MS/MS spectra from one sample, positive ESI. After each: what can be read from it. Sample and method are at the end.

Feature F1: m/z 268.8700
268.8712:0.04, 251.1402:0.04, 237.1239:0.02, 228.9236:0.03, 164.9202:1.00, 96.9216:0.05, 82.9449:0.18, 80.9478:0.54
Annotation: Reads as inorganic or metal-containing ion. Retention time: 0.6 min.

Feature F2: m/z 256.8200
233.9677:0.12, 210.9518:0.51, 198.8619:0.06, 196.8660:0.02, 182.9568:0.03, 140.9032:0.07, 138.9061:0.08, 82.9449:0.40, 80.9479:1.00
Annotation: Reads as inorganic or metal-containing ion. Retention time: 0.6 min.

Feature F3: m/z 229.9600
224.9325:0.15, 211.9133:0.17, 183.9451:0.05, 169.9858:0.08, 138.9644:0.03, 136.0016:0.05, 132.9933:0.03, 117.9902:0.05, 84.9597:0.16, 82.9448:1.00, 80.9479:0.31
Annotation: Reads as inorganic or metal-containing ion. Retention time: 0.6 min.

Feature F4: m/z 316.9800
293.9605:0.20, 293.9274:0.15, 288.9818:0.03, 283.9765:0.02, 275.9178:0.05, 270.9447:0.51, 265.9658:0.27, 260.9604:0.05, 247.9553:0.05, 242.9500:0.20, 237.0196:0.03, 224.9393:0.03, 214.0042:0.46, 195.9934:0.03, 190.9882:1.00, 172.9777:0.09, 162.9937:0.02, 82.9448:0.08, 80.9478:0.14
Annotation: Reads as inorganic or metal-containing ion. Retention time: 0.6 min.

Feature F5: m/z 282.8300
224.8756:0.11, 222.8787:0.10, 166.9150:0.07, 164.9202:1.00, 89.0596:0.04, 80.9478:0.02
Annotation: Reads as inorganic or metal-containing ion. Retention time: 0.7 min.

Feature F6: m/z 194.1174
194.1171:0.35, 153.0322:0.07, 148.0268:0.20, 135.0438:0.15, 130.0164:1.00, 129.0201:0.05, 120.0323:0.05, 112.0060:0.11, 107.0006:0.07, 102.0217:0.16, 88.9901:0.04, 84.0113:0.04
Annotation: Tentative composition C11H16NO2+. Much of the strong signal is not assigned to this ion. Retention time: 0.5 min.

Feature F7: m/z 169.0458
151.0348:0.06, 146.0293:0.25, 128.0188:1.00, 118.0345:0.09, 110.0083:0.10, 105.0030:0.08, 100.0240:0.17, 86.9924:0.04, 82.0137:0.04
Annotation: Likely magnesium adduct ion: MgC5H9N2O3+. Retention time: 0.6 min.

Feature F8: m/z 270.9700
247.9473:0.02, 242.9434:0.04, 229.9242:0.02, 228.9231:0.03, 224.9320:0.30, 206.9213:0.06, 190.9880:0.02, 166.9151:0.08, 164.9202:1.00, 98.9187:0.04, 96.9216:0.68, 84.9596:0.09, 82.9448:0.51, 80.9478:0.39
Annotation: Reads as inorganic or metal-containing ion. Retention time: 0.6 min.

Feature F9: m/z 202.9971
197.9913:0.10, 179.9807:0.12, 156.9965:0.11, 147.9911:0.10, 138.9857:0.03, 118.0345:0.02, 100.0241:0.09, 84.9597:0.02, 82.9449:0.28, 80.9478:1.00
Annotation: Reads as inorganic or metal-containing ion. This scan alone may not settle the call. Retention time: 0.6 min.

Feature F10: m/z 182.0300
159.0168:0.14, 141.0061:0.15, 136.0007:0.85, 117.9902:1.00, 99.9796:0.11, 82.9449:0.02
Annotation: Formula candidates: C5H12NO2S2+ (score 0.39, explains 53%). Retention time: 0.6 min.

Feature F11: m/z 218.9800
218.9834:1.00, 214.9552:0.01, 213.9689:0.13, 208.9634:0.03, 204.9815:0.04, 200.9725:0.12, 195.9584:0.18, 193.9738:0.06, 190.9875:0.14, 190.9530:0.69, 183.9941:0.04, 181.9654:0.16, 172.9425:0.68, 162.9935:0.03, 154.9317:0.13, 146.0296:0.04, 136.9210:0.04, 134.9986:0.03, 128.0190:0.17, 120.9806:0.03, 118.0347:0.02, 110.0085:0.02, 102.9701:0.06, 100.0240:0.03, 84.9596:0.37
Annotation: Reads as inorganic or metal-containing ion. Retention time: 0.6 min.

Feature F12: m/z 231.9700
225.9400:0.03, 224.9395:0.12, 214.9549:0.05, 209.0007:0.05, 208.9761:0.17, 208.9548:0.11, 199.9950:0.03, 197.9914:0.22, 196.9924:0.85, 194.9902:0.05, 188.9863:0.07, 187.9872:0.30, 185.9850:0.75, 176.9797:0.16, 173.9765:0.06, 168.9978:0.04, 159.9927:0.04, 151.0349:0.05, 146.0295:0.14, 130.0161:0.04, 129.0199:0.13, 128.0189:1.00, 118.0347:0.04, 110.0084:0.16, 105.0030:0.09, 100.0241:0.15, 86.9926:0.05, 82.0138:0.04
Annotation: Reads as inorganic or metal-containing ion. This scan alone may not settle the call. Retention time: 0.6 min.

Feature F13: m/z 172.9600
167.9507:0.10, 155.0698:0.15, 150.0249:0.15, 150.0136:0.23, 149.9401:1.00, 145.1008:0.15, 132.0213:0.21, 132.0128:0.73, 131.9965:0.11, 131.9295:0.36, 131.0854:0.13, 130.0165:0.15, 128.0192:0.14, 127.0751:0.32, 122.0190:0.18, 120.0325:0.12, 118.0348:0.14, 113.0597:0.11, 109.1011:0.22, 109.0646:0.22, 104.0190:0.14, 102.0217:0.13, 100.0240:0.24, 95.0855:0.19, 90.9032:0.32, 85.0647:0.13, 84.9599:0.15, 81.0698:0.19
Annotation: Reads as inorganic or metal-containing ion. This scan alone may not settle the call. Retention time: 0.5 min.

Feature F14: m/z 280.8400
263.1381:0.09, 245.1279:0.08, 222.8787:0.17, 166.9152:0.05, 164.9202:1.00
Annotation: Reads as inorganic or metal-containing ion. Retention time: 0.6 min.

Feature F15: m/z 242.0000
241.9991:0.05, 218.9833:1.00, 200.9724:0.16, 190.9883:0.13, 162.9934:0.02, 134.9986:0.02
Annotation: Reads as inorganic or metal-containing ion. Retention time: 0.6 min.

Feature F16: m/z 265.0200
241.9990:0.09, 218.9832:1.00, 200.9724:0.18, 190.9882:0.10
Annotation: Reads as inorganic or metal-containing ion. Retention time: 0.6 min.

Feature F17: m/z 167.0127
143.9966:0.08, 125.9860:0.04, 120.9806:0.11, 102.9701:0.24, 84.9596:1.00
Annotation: Reads as inorganic or metal-containing ion. Retention time: 0.5 min.

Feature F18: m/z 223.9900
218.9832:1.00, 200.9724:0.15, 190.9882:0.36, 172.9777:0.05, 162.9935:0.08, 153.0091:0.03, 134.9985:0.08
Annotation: Reads as metal adduct ion. Retention time: 0.6 min.

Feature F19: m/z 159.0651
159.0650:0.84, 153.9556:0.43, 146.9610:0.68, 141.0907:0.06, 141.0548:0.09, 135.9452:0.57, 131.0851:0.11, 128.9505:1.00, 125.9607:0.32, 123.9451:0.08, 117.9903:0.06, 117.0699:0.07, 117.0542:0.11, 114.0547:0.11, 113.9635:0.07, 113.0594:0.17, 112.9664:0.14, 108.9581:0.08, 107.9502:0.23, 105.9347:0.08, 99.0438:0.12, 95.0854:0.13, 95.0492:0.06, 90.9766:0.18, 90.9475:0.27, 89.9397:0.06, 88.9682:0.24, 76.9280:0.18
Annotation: Reads as inorganic or metal-containing ion. Retention time: 0.5 min.
